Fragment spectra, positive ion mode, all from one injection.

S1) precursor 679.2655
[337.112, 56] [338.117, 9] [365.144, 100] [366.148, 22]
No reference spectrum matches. Formula candidates: C33H43O15+ (score 0.12, explains 100%). Elutes at 141 s.

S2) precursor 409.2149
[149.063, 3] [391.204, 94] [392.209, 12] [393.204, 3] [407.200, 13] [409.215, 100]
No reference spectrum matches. Formula candidates: C24H29N2O4+ (score 0.60, explains 87%); C21H33N2O4S+ (score 0.17, explains 93%). If right, neutral C24H28N2O4, [M+H]+. Precursor loses H2O to 391.204. Elutes at 163 s.

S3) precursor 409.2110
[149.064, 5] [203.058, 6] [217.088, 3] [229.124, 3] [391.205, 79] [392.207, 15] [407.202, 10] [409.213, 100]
Ion formula probably C24H29N2O4+. Elutes at 164 s.
Assigned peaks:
- 391.205: C24H27N2O3+
- 409.213: precursor

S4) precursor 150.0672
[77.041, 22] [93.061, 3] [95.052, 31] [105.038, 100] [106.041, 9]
Ion C7H8N3O+, likely [M+H]+ of C7H7N3O; structure open. Some main peaks are unassigned, so the spectrum may be mixed. Elutes at 167 s.

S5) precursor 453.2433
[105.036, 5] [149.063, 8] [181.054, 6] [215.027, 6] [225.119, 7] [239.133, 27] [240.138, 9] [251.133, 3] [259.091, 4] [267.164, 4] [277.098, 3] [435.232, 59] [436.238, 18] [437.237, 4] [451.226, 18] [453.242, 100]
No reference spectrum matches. Formula candidates: C23H37N2O5S+ (score 0.19, explains 91%). Precursor loses H2O to 435.232. Elutes at 174 s.

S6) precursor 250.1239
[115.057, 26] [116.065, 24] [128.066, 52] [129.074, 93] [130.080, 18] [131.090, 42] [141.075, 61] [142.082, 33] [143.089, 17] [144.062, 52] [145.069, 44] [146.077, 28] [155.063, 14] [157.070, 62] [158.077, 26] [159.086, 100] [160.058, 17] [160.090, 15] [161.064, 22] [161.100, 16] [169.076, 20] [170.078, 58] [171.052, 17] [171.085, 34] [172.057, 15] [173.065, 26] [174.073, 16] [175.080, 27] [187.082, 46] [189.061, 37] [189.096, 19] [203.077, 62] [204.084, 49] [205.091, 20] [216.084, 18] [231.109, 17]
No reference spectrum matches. Formula candidates: C14H20NOS+ (score 0.15, explains 87%). Precursor loses C2H6O to 204.084. Elutes at 196 s.

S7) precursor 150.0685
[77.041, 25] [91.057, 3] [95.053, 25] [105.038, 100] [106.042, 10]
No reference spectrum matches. Formula candidates: C4H12N3OS+ (score 0.08, explains 80%). Elutes at 210 s.

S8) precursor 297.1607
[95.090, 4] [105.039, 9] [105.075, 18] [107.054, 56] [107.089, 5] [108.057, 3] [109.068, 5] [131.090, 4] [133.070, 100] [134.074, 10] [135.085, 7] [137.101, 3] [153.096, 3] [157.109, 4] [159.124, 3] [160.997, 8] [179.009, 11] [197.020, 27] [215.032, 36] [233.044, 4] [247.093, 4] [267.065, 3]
Ion formula probably C18H21N2O2+. This scan alone may not settle the call. Some main peaks are unassigned, so the spectrum may be mixed. Elutes at 221 s.

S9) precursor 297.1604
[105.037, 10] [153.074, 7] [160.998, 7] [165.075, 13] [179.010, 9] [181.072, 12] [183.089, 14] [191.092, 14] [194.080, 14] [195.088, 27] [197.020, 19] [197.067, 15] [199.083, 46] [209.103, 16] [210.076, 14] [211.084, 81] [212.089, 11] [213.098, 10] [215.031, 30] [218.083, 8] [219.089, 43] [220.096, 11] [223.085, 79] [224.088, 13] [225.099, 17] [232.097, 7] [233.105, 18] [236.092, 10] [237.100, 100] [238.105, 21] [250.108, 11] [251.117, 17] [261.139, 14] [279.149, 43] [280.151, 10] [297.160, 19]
Ion C18H21N2O2+, likely [M+H]+ of C18H20N2O2; structure open. Some main peaks are unassigned, so the spectrum may be mixed. Elutes at 226 s.

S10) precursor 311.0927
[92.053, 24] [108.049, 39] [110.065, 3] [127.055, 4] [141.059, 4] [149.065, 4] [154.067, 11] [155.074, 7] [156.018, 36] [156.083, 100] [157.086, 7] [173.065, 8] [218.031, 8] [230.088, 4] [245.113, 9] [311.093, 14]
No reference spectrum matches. No formula scored well. Elutes at 234 s.

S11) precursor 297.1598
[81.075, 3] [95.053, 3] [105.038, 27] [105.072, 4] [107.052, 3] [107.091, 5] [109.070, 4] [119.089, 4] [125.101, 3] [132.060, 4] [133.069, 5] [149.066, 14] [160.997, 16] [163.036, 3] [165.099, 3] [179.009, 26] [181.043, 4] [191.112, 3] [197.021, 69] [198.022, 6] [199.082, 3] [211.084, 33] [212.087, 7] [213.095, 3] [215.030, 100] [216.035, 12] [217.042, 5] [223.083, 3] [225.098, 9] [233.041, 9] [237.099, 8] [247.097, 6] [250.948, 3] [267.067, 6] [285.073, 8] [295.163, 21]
Ion formula probably C18H21N2O2+. This scan alone may not settle the call. Some main peaks are unassigned, so the spectrum may be mixed. Elutes at 234 s.

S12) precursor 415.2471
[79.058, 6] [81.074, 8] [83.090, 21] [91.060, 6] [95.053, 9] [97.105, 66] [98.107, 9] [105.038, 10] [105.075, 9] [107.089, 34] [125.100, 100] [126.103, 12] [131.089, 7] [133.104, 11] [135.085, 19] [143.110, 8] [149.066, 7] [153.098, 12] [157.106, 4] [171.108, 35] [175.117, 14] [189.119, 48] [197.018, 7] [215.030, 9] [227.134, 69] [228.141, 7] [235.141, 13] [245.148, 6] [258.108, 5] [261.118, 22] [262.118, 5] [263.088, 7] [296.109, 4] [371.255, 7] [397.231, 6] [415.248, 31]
Ion formula probably C23H36NaO5+. Another ion of the same compound would help confirm this. Some main peaks are unassigned, so the spectrum may be mixed. Elutes at 292 s.

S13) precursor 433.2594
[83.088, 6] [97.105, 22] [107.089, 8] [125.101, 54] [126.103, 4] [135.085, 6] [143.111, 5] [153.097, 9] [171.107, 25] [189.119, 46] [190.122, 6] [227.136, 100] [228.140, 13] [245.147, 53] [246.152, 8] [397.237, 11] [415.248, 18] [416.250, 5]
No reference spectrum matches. No formula scored well. Precursor loses H2O to 415.248, 2 H2O to 397.237. Elutes at 293 s.

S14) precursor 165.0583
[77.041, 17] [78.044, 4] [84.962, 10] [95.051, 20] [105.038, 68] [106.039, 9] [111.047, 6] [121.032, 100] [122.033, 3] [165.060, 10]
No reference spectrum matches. Formula candidates: C6H13O3S+ (score 0.58, explains 67%). If right, neutral C6H12O3S, [M+H]+. Assuming C6H13O3S+: assigned ions: 121.032 C4H9O2S+, 105.038 C4H9OS+, 95.051 C6H7O+, 77.041 C3H9S+. Precursor loses C2H4O2 to 105.038. Elutes at 310 s.

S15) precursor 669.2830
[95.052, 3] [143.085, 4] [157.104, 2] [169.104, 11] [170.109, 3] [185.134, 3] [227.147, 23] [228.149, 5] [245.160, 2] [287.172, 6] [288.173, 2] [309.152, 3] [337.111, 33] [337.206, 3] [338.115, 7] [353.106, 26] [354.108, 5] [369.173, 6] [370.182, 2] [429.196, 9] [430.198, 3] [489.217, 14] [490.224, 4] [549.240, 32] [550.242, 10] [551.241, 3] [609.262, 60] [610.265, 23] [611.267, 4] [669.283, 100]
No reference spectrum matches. No formula scored well. Precursor loses C2H4O2 to 609.262, C6H12O6 to 489.217. Elutes at 316 s.

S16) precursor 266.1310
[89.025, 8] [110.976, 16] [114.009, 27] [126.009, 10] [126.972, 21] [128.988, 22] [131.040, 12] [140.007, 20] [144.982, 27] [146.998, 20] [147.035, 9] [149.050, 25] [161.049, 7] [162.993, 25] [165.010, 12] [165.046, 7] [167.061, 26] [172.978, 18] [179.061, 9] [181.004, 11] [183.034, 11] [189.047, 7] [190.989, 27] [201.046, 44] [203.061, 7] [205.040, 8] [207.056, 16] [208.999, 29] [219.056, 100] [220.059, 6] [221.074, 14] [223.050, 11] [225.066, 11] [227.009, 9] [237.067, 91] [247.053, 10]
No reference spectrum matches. No formula scored well. Precursor loses C2H7N to 221.074, C3H9N to 207.056. Elutes at 325 s.

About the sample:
Organism: Homo sapiens
Acquired on: maXis
Preparation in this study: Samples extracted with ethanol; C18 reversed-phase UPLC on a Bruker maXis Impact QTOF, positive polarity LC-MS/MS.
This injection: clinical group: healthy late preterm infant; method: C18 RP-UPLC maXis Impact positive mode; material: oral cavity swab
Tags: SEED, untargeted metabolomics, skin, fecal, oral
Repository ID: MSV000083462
